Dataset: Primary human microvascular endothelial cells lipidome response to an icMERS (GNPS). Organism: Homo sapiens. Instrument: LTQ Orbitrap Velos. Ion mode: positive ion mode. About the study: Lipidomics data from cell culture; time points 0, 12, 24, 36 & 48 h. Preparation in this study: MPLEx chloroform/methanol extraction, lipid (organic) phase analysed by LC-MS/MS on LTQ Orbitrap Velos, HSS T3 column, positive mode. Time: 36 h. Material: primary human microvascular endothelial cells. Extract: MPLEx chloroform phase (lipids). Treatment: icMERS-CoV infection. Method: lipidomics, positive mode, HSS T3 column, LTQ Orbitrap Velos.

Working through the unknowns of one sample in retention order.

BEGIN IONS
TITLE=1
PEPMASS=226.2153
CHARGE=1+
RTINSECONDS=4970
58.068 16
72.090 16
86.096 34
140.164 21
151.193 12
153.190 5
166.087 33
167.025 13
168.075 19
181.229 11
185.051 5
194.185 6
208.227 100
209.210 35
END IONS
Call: Tentative composition C14H28NO+. This ion alone may not settle the call. Much of the strong signal is not assigned to this ion.

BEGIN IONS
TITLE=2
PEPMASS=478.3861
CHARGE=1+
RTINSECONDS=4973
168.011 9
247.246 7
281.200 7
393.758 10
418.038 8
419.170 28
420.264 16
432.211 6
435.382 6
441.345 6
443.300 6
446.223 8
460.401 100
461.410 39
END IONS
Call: Tentative composition C29H52NO4+.

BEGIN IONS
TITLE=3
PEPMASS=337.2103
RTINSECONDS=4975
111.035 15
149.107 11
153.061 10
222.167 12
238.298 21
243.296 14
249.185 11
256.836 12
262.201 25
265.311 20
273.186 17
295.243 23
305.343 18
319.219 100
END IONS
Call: Tentative composition C18H29N2O4+. Much of the strong signal is not assigned to this ion.

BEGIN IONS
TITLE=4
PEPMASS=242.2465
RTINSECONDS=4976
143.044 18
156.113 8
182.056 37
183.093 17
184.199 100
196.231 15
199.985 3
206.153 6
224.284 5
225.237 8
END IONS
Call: Tentative composition C15H32NO+. A better scan would help confirm this. Much of the strong signal is not assigned to this ion.

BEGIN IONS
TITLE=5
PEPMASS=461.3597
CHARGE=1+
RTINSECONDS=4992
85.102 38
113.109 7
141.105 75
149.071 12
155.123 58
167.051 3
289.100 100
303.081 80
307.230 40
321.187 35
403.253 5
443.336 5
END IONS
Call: Tentative composition C29H49O4+. This ion alone may not settle the call. Much of the strong signal is not assigned to this ion.

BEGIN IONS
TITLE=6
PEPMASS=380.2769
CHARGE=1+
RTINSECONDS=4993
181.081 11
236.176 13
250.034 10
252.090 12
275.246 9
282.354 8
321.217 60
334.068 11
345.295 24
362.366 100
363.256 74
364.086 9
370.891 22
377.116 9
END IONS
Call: Tentative composition C22H38NO4+. A better scan would help confirm this.

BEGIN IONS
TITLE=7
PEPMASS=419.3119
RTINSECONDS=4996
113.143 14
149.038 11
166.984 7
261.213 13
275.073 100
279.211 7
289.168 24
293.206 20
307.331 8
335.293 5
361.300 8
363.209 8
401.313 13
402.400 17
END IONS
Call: Tentative composition C26H43O4+. A better scan would help confirm this. Much of the strong signal is not assigned to this ion.

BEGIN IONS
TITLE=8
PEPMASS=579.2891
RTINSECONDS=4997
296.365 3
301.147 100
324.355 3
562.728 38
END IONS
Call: Tentative composition C32H44NaO8+. A better scan would help confirm this. Much of the strong signal is not assigned to this ion.

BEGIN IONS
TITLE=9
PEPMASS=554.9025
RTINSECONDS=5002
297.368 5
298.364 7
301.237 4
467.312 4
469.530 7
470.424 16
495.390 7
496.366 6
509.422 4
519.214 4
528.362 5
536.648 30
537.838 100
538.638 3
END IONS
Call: Reads as inorganic or metal-containing ion. A better scan would help confirm this. Confidence 0.74.

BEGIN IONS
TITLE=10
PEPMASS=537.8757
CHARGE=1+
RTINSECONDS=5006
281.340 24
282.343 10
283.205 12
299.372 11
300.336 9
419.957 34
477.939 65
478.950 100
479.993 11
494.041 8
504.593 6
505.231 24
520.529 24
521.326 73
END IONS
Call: Reads as inorganic or metal-containing ion. A better scan would help confirm this. Confidence 0.78.

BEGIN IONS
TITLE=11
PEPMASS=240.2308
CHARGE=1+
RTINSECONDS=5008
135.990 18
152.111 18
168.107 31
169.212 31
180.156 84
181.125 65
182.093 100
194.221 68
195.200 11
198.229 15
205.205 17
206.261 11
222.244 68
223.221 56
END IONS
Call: Tentative composition C15H30NO+. A better scan would help confirm this. Much of the strong signal is not assigned to this ion.

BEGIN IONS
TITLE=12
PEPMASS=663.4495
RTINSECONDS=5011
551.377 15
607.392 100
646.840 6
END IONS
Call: Ion formula C42H64O4P+; adduct and structure open. A better scan would help confirm this.

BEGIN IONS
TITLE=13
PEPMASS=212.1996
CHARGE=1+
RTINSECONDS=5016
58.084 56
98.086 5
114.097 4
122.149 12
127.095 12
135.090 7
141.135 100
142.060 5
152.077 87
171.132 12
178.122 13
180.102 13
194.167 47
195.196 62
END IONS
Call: Tentative composition C13H26NO+. A better scan would help confirm this. Much of the strong signal is not assigned to this ion.

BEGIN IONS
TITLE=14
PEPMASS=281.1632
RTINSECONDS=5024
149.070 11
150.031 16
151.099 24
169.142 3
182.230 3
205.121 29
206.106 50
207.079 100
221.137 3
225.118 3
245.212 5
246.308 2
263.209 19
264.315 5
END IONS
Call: C18H21N2O+; most likely C18H20N2O as [M+H]+. No structure assigned. Confidence 0.70.

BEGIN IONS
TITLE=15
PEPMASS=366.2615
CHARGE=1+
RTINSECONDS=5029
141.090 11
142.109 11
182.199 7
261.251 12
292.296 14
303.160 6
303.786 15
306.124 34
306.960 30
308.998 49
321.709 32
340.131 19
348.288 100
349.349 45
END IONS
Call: Tentative composition C21H36NO4+. Much of the strong signal is not assigned to this ion.

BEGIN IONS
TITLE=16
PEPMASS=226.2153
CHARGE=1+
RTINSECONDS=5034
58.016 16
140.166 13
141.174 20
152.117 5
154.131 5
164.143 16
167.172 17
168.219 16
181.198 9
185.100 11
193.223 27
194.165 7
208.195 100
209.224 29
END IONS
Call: Tentative composition C14H28NO+. This ion alone may not settle the call. Much of the strong signal is not assigned to this ion.

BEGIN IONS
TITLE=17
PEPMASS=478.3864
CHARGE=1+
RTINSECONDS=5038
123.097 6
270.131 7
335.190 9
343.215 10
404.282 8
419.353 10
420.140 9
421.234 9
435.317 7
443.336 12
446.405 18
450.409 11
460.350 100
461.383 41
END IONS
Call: Tentative composition C29H52NO4+.

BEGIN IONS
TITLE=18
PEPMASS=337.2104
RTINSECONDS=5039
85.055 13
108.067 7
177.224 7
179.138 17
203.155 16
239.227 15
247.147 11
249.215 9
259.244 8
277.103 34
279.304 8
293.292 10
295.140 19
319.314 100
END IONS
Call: Tentative composition C18H29N2O4+. A better scan would help confirm this. Much of the strong signal is not assigned to this ion.

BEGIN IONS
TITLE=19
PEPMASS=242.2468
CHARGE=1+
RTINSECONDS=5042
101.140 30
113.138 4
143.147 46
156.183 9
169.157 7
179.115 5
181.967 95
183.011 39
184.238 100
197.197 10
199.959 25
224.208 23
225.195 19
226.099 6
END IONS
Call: Tentative composition C15H32NO+. A better scan would help confirm this. Much of the strong signal is not assigned to this ion.

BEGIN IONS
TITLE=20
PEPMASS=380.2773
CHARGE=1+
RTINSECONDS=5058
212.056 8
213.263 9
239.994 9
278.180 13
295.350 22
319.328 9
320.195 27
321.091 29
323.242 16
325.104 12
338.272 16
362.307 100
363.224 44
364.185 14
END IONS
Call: Tentative composition C22H38NO4+. Much of the strong signal is not assigned to this ion.

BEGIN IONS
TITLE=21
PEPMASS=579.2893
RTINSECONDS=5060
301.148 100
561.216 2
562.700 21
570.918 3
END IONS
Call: Tentative composition C32H44NaO8+. A better scan would help confirm this. Much of the strong signal is not assigned to this ion.

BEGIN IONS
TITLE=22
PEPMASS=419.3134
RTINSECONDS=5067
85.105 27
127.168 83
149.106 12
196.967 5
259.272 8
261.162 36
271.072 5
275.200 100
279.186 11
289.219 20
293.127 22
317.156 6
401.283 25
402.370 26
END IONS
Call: Tentative composition C26H43O4+. Much of the strong signal is not assigned to this ion.

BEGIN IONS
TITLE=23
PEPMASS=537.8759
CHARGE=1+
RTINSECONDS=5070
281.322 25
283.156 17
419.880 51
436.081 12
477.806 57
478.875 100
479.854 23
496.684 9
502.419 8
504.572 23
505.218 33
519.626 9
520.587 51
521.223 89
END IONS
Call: Reads as inorganic or metal-containing ion. A better scan would help confirm this. Confidence 0.78.

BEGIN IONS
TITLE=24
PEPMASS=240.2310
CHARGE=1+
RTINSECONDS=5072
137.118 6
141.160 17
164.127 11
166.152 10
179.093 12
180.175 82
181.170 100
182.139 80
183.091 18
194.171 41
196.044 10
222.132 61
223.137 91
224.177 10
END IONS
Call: Tentative composition C15H30NO+. A better scan would help confirm this. Much of the strong signal is not assigned to this ion.

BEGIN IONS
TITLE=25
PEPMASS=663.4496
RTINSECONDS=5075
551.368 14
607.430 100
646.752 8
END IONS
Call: Ion formula C42H64O4P+; adduct and structure open. A better scan would help confirm this.

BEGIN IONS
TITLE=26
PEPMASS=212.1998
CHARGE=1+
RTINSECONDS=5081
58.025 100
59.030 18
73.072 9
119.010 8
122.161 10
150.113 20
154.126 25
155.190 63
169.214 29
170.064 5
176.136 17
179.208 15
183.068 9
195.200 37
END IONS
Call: Tentative composition C13H26NO+. Much of the strong signal is not assigned to this ion.

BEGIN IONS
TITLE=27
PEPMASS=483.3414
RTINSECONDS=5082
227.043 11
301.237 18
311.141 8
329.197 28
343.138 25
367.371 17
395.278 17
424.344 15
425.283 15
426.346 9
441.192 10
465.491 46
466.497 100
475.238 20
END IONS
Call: Tentative composition C29H48NaO4+. A better scan would help confirm this.

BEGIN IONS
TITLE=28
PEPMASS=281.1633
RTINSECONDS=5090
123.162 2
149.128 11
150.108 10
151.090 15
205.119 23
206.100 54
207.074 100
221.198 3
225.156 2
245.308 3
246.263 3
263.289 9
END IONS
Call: Tentative composition C18H21N2O+. A better scan would help confirm this. Much of the strong signal is not assigned to this ion.

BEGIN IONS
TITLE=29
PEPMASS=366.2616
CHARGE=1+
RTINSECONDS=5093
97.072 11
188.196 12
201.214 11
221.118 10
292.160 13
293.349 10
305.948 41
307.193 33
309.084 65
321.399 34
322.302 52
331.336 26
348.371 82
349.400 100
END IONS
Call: Tentative composition C21H36NO4+. Much of the strong signal is not assigned to this ion.
